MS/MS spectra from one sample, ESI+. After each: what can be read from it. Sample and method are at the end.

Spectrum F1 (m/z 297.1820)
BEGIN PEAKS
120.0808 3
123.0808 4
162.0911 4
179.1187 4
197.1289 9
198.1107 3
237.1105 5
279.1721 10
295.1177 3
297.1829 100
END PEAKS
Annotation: Mass differences fit H2O to 279.1721. Formula: undetermined. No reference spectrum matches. Observed at 200 s.

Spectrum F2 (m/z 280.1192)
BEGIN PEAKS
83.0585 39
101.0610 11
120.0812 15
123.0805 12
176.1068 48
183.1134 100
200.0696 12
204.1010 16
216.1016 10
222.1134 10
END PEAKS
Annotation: Candidate ion formulas, none certain: C14H19ClN3O+ 0.64. The first would be C14H18ClN3O as [M+H]+. Assuming C14H19ClN3O+: fragments: 176.1068 C11H14NO+, 120.0812 C8H10N+, 83.0585 C4H7N2+. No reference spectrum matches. Observed at 56 s.

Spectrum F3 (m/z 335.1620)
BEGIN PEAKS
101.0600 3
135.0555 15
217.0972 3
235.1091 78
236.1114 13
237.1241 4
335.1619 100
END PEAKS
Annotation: Candidate ion formulas, none certain: C14H27N2O5S+ 0.27. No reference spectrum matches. Observed at 196 s.

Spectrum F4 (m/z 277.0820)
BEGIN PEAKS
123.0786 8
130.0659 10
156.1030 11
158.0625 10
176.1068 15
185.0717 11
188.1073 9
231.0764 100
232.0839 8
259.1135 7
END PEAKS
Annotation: Likely formula C13H12N2O5 ([M+H]+, ion C13H13N2O5+). This scan alone may not settle the call. Observed at 52 s.
Peaks: 130.0659: C9H8N+ (loss of C4H5NO5); 185.0717: C11H9N2O+ (loss of C2H4O4); 231.0764: C12H11N2O3+ (loss of CH2O2)

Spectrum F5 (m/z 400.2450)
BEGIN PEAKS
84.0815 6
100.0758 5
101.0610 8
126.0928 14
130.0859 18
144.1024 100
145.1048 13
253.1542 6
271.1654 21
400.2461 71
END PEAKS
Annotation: Ion formula probably C24H34NO4+. The call may need more than this one scan. Observed at 197 s.
Peaks: 84.0815: C5H10N+; 100.0758: C5H10NO+; 130.0859: C6H12NO2+; 144.1024: C7H14NO2+; 253.1542: C18H21O+ (loss of C6H13NO3); 271.1654: C18H23O2+ (loss of C6H11NO2)
Ranked candidates for C24H35NO5 [M+H-H2O]+: CC(C=CC1CC(C)=CC(=O)O1)=CCC1OC(C)C(NC(=O)C=CC(C)O)CC1C (in silico) (0.07); CC(C=C=C1CC2(CCO1)CO2)=CCC1OC(C)C(NC(=O)C=CC(C)O)CC1C (0.04); other (0.89)

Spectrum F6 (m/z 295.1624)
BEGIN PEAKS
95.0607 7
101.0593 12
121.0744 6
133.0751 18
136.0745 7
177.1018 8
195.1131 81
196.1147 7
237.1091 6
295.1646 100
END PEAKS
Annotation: Ion formula probably C15H23N2O4+. Observed at 117 s.
Peaks: 95.0607: C5H7N2+; 101.0593: C5H9O2+ (loss of C10H14N2O2); 121.0744: C7H9N2+ (loss of C8H14O4); 133.0751: C8H9N2+ (loss of C7H14O4); 136.0745: C8H10NO+ (loss of C7H13NO3); 177.1018: C10H13N2O+ (loss of C5H10O3); 195.1131: C10H15N2O2+ (loss of C5H8O2); 237.1091: C13H17O4+ (loss of C2H6N2); 295.1646: C15H23N2O4+ precursor

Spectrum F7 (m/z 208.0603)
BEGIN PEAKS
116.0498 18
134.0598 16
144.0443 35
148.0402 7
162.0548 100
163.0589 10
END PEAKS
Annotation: Likely formula C10H9NO4 ([M+H]+, ion C10H10NO4+). This scan alone may not settle the call. Observed at 99 s.
Peaks: 116.0498: C8H6N+ (loss of C2H4O4); 134.0598: C8H8NO+ (loss of C2H2O3); 144.0443: C9H6NO+ (loss of CH2O2 + H2O); 162.0548: C9H8NO2+ (loss of CH2O2)
Ranked candidates for C10H9NO4 [M+H]+: 2-(7-hydroxy-2-oxo-1,3-dihydroindol-3-yl)acetic acid, O=C(O)CC1C(=O)Nc2c(O)cccc21 (0.12); 2-(6-hydroxy-2-oxo-1,3-dihydroindol-3-yl)acetic acid, O=C(O)CC1C(=O)Nc2cc(O)ccc21 (0.04); 2-(5-hydroxy-2-oxo-1,3-dihydroindol-3-yl)acetic acid, O=C(O)CC1C(=O)Nc2ccc(O)cc21 (in silico) (0.03); other (0.81)

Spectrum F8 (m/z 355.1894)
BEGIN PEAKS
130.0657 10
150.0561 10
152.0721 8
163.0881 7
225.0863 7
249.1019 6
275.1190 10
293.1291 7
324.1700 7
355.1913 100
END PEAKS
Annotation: Formula: undetermined. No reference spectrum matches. Observed at 205 s.

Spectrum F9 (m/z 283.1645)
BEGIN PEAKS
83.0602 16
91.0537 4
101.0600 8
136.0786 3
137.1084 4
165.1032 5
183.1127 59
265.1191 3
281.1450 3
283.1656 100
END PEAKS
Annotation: Candidate ion formulas, none certain: C14H23N2O4+ 0.63. The first would be C14H22N2O4 as [M+H]+. Assuming C14H23N2O4+: fragment formulas: 183.1127 C9H15N2O2+, 101.0600 C5H9O2+, 91.0537 C7H7+, 83.0602 C4H7N2+. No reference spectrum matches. Observed at 52 s.

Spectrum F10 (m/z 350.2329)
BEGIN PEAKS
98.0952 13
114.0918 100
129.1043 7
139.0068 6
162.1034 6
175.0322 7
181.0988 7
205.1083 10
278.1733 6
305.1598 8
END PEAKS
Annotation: Low-mass fragments fit 98.0952 C6H12N+. Candidate ion formulas, none certain: C20H32NO4+ 0.12. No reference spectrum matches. Observed at 120 s.

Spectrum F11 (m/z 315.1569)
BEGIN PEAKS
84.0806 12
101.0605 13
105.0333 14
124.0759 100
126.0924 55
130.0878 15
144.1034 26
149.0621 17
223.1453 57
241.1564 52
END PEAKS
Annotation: Mass differences fit C2H2O3 to 241.1564. Low-mass fragments fit 101.0605 C5H9O2+, 84.0806 C5H10N+. Formula: undetermined. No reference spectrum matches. Observed at 200 s.

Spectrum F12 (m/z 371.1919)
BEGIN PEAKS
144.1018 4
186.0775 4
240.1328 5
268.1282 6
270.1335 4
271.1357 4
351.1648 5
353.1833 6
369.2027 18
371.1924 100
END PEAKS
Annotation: Mass differences fit H2O to 353.1833. Formula: undetermined. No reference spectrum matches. Observed at 77 s.

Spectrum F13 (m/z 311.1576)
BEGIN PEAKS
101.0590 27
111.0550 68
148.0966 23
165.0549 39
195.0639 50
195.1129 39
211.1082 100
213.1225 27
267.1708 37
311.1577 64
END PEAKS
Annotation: Low-mass fragments fit 111.0550 C5H7N2O+. Candidate ion formulas, none certain: C15H23N2O5+ 0.30. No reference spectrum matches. Observed at 55 s.

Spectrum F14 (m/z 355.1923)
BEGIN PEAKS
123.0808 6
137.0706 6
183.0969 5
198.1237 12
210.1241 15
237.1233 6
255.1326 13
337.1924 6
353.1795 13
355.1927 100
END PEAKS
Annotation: Formula: undetermined. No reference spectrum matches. Observed at 65 s.

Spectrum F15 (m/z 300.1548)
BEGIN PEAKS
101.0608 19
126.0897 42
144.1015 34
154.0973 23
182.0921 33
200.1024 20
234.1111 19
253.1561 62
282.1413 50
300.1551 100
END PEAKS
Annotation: Mass differences fit C6H10O4 to 154.0973. Formula: undetermined. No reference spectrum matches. Observed at 46 s.

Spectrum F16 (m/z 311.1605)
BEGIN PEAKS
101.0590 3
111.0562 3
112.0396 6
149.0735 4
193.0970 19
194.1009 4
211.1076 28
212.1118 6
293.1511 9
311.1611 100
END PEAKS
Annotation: Mass differences fit H2O to 293.1511. Low-mass fragments fit 112.0396 C5H6NO2+, 111.0562 C5H7N2O+. Formula: undetermined. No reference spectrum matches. Observed at 185 s.

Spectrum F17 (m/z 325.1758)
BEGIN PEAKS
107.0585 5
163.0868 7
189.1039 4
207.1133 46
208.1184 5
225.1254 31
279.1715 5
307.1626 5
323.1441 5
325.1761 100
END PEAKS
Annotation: Mass differences fit H2O to 307.1626, CH2O2 to 279.1715. Formula: undetermined. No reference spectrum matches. Observed at 101 s.

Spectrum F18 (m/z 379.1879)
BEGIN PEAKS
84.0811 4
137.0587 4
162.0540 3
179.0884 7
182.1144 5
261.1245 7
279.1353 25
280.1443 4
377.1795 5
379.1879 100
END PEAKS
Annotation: Low-mass fragments fit 84.0811 C5H10N+. Candidate ion formulas, none certain: C16H31N2O6S+ 0.12. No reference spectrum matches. Observed at 196 s.

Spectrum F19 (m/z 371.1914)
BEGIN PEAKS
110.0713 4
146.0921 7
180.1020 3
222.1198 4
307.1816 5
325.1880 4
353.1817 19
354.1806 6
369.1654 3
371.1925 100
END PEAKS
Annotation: Mass differences fit H2O to 353.1817, CH2O2 to 325.1880. Formula: undetermined. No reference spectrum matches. Observed at 44 s.

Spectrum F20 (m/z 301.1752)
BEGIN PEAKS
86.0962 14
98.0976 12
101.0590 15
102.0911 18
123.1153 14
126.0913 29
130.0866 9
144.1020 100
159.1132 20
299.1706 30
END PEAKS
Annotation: Ion formula probably C14H25N2O5+. The call may need more than this one scan. Observed at 55 s.
Peaks: 86.0962: C5H12N+; 101.0590: C5H9O2+; 102.0911: C5H12NO+ (loss of C9H13NO4); 123.1153: C9H15+ (loss of C5H10N2O5); 126.0913: C7H12NO+ (loss of C7H13NO4); 130.0866: C6H12NO2+ (loss of C8H13NO3); 144.1020: C7H14NO2+ (loss of C7H11NO3); 159.1132: C7H15N2O2+ (loss of C7H10O3)

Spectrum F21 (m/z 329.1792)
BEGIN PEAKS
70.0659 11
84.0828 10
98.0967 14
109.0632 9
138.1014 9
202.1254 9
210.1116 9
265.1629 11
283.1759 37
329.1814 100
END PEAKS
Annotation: Mass differences fit CH2O2 to 283.1759, CH2O2 + H2O to 265.1629. Low-mass fragments fit 98.0967 C6H12N+, 70.0659 C4H8N+. Candidate ion formulas, none certain: C14H25N4O5+ 0.39. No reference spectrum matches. Observed at 80 s.

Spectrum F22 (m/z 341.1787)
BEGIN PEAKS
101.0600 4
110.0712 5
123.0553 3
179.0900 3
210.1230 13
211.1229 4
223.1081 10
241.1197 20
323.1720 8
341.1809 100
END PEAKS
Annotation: Candidate ion formulas, none certain: C15H25N4O5+ 0.31. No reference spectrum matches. Observed at 55 s.

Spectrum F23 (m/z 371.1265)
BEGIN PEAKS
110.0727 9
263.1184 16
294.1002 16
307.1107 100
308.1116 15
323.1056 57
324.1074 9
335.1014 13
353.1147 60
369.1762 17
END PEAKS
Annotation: Mass differences fit H2O to 353.1147, CH2O2 + H2O to 307.1107. Formula: undetermined. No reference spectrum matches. Observed at 203 s.

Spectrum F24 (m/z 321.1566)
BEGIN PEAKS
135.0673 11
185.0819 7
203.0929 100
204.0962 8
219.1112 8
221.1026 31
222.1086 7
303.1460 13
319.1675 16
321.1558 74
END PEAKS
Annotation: Ion formula probably C15H21N4O4+. This scan alone may not settle the call. Observed at 170 s.
Peaks: 185.0819: C10H9N4+ (loss of C5H12O4); 219.1112: C12H15N2O2+ (loss of C3H6N2O2); 221.1026: C10H13N4O2+ (loss of C5H8O2); 303.1460: C15H19N4O3+ (loss of H2O); 321.1558: C15H21N4O4+ precursor

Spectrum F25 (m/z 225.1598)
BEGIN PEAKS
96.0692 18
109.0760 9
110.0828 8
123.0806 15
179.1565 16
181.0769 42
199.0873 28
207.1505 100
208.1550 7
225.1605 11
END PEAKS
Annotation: Ion formula probably C12H21N2O2+. This scan alone may not settle the call. Observed at 202 s.

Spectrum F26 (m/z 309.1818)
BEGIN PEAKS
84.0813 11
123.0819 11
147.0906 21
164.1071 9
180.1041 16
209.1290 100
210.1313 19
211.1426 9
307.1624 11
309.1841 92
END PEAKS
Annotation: Low-mass fragments fit 84.0813 C5H10N+. Formula: undetermined. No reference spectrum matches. Observed at 205 s.

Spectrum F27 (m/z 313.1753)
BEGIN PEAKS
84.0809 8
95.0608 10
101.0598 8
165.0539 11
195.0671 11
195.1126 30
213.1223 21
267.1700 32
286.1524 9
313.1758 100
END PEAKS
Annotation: Mass differences fit CH2O2 to 267.1700. Candidate ion formulas, none certain: C15H25N2O5+ 0.61. The first would be C15H24N2O5 as [M+H]+. Assuming C15H25N2O5+: assigned ions: 267.1700 C14H23N2O3+, 213.1223 C10H17N2O3+, 195.1126 C10H15N2O2+, 165.0539 C9H9O3+, 101.0598 C5H9O2+, 95.0608 C5H7N2+, 84.0809 C5H10N+. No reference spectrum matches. Observed at 49 s.

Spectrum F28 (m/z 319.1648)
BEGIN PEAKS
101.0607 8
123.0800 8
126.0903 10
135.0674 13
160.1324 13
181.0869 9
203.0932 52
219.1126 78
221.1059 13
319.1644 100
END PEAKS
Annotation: Low-mass fragments fit 101.0607 C5H9O2+. Candidate ion formulas, none certain: C17H23N2O4+ 0.14. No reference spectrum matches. Observed at 179 s.

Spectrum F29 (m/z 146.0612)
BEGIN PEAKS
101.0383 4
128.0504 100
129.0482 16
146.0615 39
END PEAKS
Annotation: Ion formula probably C6H12NOS+. The call may need more than this one scan. Observed at 211 s.
Peaks: 128.0504: C6H10NS+ (loss of H2O); 146.0615: C6H12NOS+ precursor

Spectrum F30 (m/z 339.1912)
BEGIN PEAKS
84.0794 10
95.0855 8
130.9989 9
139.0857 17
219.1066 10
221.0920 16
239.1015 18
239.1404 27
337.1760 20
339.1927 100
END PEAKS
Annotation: Low-mass fragments fit 95.0855 C7H11+, 84.0794 C5H10N+. Formula: undetermined. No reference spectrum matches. Observed at 97 s.

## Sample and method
Organism: Homo sapiens
Instrument: maXis
Extract: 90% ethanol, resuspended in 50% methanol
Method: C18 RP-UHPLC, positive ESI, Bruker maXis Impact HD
Material: feces (swab extract)
Data set: feeding study
Keywords: human, fecal, swab wash test
